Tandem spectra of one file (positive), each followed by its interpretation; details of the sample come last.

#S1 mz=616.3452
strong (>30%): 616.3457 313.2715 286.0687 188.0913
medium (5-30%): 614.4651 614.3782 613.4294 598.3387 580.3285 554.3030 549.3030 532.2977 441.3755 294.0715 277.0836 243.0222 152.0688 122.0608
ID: Ion formula probably C27H55NO12P+. Confidence 0.58. Elutes at 414 s.
Peak formulas, by exact mass: 616.3457 = C27H55NO12P+ (precursor); 549.3030 = C23H50O12P+ (loss of C4H5N); 313.2715 = C19H37O3+; 294.0715 = C10H17NO7P+; 188.0913 = C8H14NO4+
Ranked candidates for C27H54NO12P [M+H]+: CCCCCCCCCCCCCCCC(=O)OCC(O)COP(=O)(O)OCCNCC1(O)OCC(O)C(O)C1O: 0.09; CCCCCCCCCCCCCCCC(=O)OC(CO)COP(=O)(O)OCCNCC1(O)OCC(O)C(O)C1O: 0.04; none of these: 0.87

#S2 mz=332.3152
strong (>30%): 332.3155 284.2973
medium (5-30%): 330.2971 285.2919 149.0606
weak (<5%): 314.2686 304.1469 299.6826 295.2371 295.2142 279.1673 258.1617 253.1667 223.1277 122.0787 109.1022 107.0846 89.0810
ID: Ion formula probably C19H42NO3+. A better scan would help confirm this. Elutes at 411 s.

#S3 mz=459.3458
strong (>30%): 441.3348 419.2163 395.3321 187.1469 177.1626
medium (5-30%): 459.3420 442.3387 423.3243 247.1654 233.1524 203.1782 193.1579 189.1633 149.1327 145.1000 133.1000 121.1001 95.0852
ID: Ion C29H47O4+, likely [M+H]+ of C29H46O4; structure open. Class: Prenol lipids. Confidence 0.79. Elutes at 403 s.
Peak formulas, by exact mass: 459.3420 = C29H47O4+ (precursor); 441.3348 = C29H45O3+ (loss of H2O); 423.3243 = C29H43O2+ (loss of 2 H2O); 233.1524 = C15H21O2+; 203.1782 = C15H23+; 193.1579 = C13H21O+; 189.1633 = C14H21+; 187.1469 = C14H19+; 177.1626 = C13H21+; 149.1327 = C11H17+; 145.1000 = C11H13+; 133.1000 = C10H13+; 121.1001 = C9H13+; 95.0852 = C7H11+

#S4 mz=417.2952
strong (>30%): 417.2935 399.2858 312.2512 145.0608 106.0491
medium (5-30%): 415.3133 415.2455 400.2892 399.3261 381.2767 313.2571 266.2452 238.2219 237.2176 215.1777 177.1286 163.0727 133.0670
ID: Ion formula probably C21H41N2O6+. A better scan would help confirm this. Confidence 0.80. Elutes at 414 s.
Peak formulas, by exact mass: 417.2935 = C21H41N2O6+ (precursor); 399.2858 = C21H39N2O5+ (loss of H2O); 312.2512 = C18H34NO3+ (loss of C3H7NO3); 215.1777 = C16H23+; 145.0608 = C5H9N2O3+; 106.0491 = C3H8NO3+

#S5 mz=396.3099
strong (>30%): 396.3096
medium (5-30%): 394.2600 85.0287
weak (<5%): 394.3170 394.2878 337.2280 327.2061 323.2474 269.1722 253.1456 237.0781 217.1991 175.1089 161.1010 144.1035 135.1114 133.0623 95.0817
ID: Ion formula probably C23H42NO4+. Class: Fatty Acyls. Confidence 0.86. Elutes at 393 s.
Peak formulas, by exact mass: 396.3096 = C23H42NO4+ (precursor); 85.0287 = C4H5O2+

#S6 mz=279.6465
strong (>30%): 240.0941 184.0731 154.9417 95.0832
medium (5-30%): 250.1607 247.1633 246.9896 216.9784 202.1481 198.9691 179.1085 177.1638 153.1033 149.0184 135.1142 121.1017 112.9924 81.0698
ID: Not annotated. Elutes at 410 s.

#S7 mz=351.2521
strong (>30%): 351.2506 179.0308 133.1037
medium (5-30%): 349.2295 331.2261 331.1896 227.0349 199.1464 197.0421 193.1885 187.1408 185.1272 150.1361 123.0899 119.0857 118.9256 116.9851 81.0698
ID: Ion formula probably C21H35O4+. Much of the strong signal is not assigned to this ion. Elutes at 415 s.

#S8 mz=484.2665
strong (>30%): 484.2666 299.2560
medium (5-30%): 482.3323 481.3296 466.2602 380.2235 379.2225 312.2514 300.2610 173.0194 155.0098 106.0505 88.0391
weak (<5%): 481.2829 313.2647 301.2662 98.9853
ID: Tentatively the lipid LPS 15:0 (C21H42NO9P, [M+H]+). This spectrum alone may not be enough to confirm it. Confidence 0.56. Elutes at 394 s.
Peak formulas, by exact mass: 484.2666 = C21H43NO9P+ (precursor); 379.2225 = C18H36O6P+ (loss of C3H7NO3); 312.2514 = C18H34NO3+ (loss of C3H9O6P); 299.2560 = C18H35O3+ (loss of C3H8NO6P); 173.0194 = C3H10O6P+; 155.0098 = C3H8O5P+; 106.0505 = C3H8NO3+; 88.0391 = C3H6NO2+

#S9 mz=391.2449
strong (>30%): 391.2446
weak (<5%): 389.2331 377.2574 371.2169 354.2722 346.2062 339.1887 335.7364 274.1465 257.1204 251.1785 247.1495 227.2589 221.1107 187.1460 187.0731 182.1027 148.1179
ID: Ion formula probably C21H36NaO5+. Elutes at 404 s.

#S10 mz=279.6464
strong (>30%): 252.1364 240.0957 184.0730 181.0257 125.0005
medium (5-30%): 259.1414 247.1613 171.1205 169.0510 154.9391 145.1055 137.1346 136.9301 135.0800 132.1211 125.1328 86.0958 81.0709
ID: No annotation. Elutes at 409 s.

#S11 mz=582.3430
strong (>30%): 192.0649 146.0603
medium (5-30%): 582.3404 356.2666 355.2621 193.0700 174.0534 128.0475
weak (<5%): 580.3445 564.3316 546.3255 532.2917 373.2782 299.2597 175.0568 147.0623
ID: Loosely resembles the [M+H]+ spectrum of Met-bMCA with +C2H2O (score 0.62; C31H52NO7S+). Elutes at 398 s.

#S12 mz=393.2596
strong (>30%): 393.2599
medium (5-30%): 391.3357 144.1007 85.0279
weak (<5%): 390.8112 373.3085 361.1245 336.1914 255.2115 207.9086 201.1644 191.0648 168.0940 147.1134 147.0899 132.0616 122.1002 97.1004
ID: Fragments with one fitting formula: 97.1004 C7H13+, 85.0279 C4H5O2+. Elutes at 394 s.

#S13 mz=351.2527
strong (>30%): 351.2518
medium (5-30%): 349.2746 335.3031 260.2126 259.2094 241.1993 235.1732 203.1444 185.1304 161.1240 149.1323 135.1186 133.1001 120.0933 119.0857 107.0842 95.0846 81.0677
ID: Composition C21H35O4+; not identified further. Elutes at 405 s.

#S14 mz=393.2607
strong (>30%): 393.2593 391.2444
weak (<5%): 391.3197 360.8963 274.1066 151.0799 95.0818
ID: Ion formula probably C21H38NaO5+. Elutes at 399 s.

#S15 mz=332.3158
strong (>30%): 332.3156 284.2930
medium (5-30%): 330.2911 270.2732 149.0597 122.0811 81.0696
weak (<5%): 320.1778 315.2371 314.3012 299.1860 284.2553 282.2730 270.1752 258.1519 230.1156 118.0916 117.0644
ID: Ion formula probably C19H42NO3+. Confidence 0.74. Elutes at 410 s.
Peak formulas, by exact mass: 332.3156 = C19H42NO3+ (precursor); 284.2930 = C18H38NO+ (loss of CH4O2); 122.0811 = C4H12NO3+; 81.0696 = C6H9+

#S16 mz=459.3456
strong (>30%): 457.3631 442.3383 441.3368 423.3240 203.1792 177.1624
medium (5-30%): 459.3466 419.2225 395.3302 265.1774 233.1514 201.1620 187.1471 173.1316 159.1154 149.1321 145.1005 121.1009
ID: Ion C29H47O4+, likely [M+H]+ of C29H46O4; structure open. Confidence 0.86. Elutes at 402 s.
Peak formulas, by exact mass: 459.3466 = C29H47O4+ (precursor); 441.3368 = C29H45O3+ (loss of H2O); 423.3240 = C29H43O2+ (loss of 2 H2O); 395.3302 = C28H43O+ (loss of CH2O2 + H2O); 203.1792 = C15H23+; 187.1471 = C14H19+; 177.1624 = C13H21+; 173.1316 = C13H17+; 159.1154 = C12H15+; 149.1321 = C11H17+; 145.1005 = C11H13+; 121.1009 = C9H13+

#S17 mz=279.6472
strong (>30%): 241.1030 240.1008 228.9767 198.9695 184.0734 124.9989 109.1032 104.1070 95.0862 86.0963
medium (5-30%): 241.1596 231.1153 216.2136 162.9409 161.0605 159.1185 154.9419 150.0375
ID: Not annotated. Elutes at 408 s.

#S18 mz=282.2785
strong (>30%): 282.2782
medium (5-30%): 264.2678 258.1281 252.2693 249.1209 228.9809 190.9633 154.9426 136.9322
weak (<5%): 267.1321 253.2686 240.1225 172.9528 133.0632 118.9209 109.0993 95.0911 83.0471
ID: Ion formula probably C18H36NO+. Elutes at 395 s.

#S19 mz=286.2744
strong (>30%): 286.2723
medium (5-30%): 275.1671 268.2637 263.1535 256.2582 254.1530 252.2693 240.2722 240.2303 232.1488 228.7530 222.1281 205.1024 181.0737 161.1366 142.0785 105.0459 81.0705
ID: Ion formula probably C17H36NO2+. Elutes at 393 s.

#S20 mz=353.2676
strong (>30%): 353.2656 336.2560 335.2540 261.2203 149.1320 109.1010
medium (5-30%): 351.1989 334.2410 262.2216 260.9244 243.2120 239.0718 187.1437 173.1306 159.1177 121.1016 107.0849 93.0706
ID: Composition C21H37O4+; not identified further. Elutes at 394 s.

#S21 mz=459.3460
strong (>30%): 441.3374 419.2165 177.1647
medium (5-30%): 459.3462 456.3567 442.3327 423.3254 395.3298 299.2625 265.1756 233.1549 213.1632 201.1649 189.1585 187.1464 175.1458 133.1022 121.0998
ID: Composition C29H47O4+; not identified further. Another ion of the same compound would help confirm this. Elutes at 404 s.

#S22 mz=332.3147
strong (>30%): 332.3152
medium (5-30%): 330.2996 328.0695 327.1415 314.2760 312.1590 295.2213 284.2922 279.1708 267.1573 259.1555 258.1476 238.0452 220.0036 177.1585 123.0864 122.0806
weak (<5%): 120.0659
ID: Ion formula probably C19H42NO3+. Elutes at 401 s.

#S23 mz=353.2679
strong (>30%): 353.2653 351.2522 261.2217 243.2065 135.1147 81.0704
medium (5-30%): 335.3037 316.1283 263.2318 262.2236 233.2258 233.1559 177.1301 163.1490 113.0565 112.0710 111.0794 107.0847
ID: Ion formula probably C21H37O4+. Much of the strong signal is not assigned to this ion. Elutes at 400 s.

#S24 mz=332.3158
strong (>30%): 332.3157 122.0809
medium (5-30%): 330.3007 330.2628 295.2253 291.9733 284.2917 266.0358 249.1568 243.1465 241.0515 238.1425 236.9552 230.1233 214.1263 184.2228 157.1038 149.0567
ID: Ion formula probably C19H42NO3+. Elutes at 400 s.

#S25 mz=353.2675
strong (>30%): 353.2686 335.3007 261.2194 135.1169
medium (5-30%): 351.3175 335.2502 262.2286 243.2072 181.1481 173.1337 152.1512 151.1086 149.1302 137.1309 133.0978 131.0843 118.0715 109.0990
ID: Composition C21H37O4+; not identified further. Much of the strong signal is not assigned to this ion. Elutes at 395 s.

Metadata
Source: Mus musculus
Instrument: Bruker impact HD (Q-TOF)
Preparation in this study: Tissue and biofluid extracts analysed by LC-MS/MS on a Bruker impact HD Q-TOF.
Treatment: saline (vehicle control)
Material: feces
Time: embryonic day 17.5
Title: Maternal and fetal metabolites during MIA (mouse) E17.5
